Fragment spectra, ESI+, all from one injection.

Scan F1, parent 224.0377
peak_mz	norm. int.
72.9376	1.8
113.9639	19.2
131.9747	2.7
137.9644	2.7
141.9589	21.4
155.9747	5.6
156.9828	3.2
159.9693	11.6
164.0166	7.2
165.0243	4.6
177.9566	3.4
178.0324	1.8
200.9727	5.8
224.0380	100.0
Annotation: Reads as inorganic or metal-containing ion. (p = 0.80). Observed at 318 s.

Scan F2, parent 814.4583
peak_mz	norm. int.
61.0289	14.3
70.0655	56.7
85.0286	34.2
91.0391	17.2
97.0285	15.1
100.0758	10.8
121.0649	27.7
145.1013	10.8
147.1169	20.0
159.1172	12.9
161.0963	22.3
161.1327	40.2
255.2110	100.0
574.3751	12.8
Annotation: Ion C41H68NO15+, likely [M+H]+ of C41H67NO15; structure open. (p = 0.71). Observed at 338 s.
Peaks: 61.0289: C2H5O2+; 70.0655: C4H8N+; 85.0286: C4H5O2+; 91.0391: C3H7O3+; 97.0285: C5H5O2+; 100.0758: C5H10NO+; 121.0649: C8H9O+; 145.1013: C11H13+; 147.1169: C11H15+; 159.1172: C12H15+; 161.0963: C11H13O+; 161.1327: C12H17+; 255.2110: C19H27+; 574.3751: C33H52NO7+

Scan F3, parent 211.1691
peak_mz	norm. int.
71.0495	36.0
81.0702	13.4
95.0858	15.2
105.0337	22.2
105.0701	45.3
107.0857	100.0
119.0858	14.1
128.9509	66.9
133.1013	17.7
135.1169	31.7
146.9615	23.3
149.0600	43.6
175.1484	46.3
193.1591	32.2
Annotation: Ion C13H23O2+, likely [M+H]+ of C13H22O2; structure open. (p = 0.88). Observed at 366 s.
Structure candidates for C13H22O2 [M+H]+, most likely first: CC(=O)CCC=C(C)CCC(=O)C(C)C (in silico), p=9%; C=C1CCC(O)C(C)(C)C1CCC(C)=O, p=7%; 4-(4-hydroxy-2,6,6-trimethylcyclohexen-1-yl)butan-2-one, CC(=O)CCC1=C(C)CC(O)CC1(C)C, p=4%; none of these, p=80%
Peaks: 71.0495: C4H7O+; 81.0702: C6H9+; 95.0858: C7H11+; 105.0701: C8H9+; 107.0857: C8H11+; 135.1169: C10H15+ loss of C3H8O2; 175.1484: C13H19+ loss of 2 H2O; 193.1591: C13H21O+ loss of H2O

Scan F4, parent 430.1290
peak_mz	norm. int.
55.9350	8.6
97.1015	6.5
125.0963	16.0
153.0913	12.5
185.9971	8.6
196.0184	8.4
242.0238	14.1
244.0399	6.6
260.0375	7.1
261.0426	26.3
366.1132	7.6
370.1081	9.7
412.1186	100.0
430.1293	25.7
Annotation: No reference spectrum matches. Formula: undetermined. Precursor loses H2O to 412.1186. By mass alone: 153.0913 C9H13O2+, 125.0963 C8H13O+, 97.1015 C7H13+. Observed at 347 s.

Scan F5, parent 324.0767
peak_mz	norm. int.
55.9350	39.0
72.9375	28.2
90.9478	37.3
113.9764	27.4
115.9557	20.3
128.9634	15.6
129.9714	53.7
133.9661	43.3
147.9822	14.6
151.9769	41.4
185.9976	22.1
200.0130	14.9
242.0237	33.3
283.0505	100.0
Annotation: Likely iron adduct ion: FeC13H20N2O4+. (p = 0.87). Observed at 348 s.

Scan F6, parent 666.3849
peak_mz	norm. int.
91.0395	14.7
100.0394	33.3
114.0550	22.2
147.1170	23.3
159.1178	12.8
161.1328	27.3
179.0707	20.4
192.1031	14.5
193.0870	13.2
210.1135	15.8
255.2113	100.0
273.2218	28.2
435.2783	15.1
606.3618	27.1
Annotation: Ion formula probably C35H56NO11+. (p = 0.59). Observed at 368 s.
Peaks: 91.0395: C3H7O3+; 100.0394: C4H6NO2+; 114.0550: C5H8NO2+; 147.1170: C11H15+; 159.1178: C12H15+; 161.1328: C12H17+; 179.0707: C10H11O3+; 192.1031: C11H14NO2+; 193.0870: C11H13O3+; 210.1135: C11H16NO3+; 255.2113: C19H27+; 273.2218: C19H29O+

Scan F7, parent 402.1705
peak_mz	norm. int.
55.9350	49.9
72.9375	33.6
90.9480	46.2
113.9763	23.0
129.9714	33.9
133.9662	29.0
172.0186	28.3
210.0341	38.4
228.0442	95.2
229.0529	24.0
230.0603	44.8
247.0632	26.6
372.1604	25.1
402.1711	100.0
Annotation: Likely iron adduct ion: FeC18H34O6+. (p = 0.84). Observed at 355 s.

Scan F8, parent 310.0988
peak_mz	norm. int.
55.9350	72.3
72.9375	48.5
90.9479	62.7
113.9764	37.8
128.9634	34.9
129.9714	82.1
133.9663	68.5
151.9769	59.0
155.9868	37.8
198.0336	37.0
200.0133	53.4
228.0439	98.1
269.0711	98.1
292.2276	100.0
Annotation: Likely iron adduct ion: FeC13H22N2O3+. (p = 0.84). Observed at 358 s.

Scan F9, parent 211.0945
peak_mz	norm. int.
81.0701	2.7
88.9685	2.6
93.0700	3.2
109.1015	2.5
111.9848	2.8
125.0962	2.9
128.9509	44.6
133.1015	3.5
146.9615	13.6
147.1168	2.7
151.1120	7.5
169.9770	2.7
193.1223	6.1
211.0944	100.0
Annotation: Composition C9H16NaO4+; not identified further. Another ion of the same compound would help confirm this. Observed at 349 s.

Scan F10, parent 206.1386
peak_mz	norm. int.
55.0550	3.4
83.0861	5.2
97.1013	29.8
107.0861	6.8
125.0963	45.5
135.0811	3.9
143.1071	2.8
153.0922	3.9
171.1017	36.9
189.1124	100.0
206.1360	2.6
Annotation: Likely Azelaic acid, O=C(O)CCCCCCCC(=O)O (C9H16O4, [M+NH4]+). Likely class: Fatty Acyls. (p = 0.90). Observed at 349 s.
Structure candidates for C9H16O4 [M+NH4]+, most likely first: Azelaic acid, O=C(O)CCCCCCCC(=O)O, p=90%; none of these, p=10%
Peaks: 83.0861: C6H11+; 97.1013: C7H13+; 107.0861: C8H11+ loss of CH9NO4; 125.0963: C8H13O+ loss of CH7NO3; 171.1017: C9H15O3+ loss of H2O + NH3; 189.1124: C9H17O4+ loss of NH3

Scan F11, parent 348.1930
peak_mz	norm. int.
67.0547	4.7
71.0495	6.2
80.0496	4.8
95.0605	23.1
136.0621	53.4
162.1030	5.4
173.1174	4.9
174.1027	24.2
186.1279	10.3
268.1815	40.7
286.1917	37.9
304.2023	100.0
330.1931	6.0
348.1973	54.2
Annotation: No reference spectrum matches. Formula: undetermined. By mass alone: 174.1027 C10H12N3+, 162.1030 C9H12N3+, 136.0621 C5H6N5+, 95.0605 C5H7N2+, 71.0495 C4H7O+. Observed at 322 s.

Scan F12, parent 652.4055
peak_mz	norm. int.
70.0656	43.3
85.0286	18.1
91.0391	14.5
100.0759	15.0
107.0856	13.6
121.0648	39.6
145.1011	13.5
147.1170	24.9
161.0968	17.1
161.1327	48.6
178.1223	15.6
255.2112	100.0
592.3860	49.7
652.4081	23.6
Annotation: Ion C35H58NO10+, likely [M+H]+ of C35H57NO10; structure open. (p = 0.75). Observed at 357 s.
Peaks: 70.0656: C4H8N+; 85.0286: C4H5O2+; 91.0391: C3H7O3+; 100.0759: C5H10NO+; 107.0856: C8H11+; 121.0648: C8H9O+; 145.1011: C11H13+; 147.1170: C11H15+; 161.0968: C11H13O+; 161.1327: C12H17+; 178.1223: C11H16NO+; 255.2112: C19H27+; 592.3860: C33H54NO8+ loss of C2H4O2; 652.4081: precursor

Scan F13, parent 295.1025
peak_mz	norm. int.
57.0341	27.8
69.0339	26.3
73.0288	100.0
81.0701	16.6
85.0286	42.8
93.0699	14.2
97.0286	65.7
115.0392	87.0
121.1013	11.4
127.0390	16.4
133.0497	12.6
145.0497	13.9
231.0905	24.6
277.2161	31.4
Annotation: Ion formula probably C11H19O9+. This spectrum alone may not be enough to confirm it. (p = 0.58). Observed at 358 s.
Peaks: 57.0341: C3H5O+; 69.0339: C4H5O+; 73.0288: C3H5O2+; 81.0701: C6H9+; 85.0286: C4H5O2+; 93.0699: C7H9+; 97.0286: C5H5O2+; 115.0392: C5H7O3+; 127.0390: C6H7O3+; 133.0497: C5H9O4+; 145.0497: C6H9O4+

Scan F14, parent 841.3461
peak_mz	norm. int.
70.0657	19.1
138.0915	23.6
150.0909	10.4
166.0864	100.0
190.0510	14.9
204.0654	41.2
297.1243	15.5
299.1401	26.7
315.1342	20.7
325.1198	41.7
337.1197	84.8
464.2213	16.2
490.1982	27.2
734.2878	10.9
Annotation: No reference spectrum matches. Formula: undetermined. By mass alone: 138.0915 C8H12NO+, 70.0657 C4H8N+. Observed at 357 s.

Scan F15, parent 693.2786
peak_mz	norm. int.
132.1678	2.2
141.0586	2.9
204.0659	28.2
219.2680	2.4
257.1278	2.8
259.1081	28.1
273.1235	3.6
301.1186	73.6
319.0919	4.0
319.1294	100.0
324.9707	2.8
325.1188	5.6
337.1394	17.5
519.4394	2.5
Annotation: Ion formula probably C35H41N4O11+. (p = 0.74). Observed at 365 s.
Peaks: 204.0659: C11H10NO3+; 259.1081: C14H15N2O3+; 301.1186: C16H17N2O4+; 319.0919: C15H15N2O6+; 319.1294: C16H19N2O5+; 325.1188: C18H17N2O4+; 337.1394: C16H21N2O6+

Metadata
Instrument: Q Exactive
Method: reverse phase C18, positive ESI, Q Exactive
Extract: methanol-water 4:1
Material: Tomato
Dataset: Burger ingredients common human diet
